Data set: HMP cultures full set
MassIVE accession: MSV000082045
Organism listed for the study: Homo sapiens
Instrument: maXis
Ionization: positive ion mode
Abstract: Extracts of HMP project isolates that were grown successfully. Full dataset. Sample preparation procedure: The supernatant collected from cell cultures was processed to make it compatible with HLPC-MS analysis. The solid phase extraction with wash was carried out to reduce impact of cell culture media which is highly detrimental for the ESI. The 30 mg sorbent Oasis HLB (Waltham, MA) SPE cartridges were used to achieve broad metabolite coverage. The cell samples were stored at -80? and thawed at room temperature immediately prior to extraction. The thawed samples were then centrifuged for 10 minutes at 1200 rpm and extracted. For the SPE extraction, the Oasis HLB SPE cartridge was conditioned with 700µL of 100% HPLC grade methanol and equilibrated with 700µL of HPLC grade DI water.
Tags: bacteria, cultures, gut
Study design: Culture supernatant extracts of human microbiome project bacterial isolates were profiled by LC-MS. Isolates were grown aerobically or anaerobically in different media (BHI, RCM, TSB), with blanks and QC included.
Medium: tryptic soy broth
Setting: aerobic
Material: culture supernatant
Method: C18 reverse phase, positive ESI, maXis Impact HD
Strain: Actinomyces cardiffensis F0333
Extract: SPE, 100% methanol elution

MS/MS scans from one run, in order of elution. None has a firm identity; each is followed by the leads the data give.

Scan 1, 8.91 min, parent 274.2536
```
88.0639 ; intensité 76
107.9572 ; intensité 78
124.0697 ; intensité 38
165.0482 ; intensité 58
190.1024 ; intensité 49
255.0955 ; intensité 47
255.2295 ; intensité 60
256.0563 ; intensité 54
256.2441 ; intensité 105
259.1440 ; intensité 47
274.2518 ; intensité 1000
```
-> Tentative composition C19H32N+. This scan alone may not settle the call.

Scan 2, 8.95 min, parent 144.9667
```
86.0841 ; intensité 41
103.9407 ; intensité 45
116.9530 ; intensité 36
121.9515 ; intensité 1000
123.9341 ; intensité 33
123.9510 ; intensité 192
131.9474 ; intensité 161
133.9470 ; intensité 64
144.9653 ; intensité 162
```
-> Reads as inorganic or metal-containing ion.

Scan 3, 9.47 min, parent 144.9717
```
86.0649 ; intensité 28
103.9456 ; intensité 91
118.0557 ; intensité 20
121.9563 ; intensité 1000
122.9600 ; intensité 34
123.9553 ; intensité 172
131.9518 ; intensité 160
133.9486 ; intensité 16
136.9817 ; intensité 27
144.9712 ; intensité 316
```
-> Reads as inorganic or metal-containing ion.

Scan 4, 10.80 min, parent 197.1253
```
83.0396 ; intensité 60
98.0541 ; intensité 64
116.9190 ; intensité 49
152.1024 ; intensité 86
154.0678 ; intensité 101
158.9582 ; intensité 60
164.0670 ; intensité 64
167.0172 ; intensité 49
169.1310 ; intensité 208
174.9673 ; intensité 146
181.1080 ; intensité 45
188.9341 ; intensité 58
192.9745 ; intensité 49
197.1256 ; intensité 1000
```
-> Losses from the precursor: CO to 169.1310, CH3NO to 152.1024.

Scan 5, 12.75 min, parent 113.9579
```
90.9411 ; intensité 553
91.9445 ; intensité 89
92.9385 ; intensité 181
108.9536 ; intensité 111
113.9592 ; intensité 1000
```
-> Reads as inorganic or metal-containing ion.
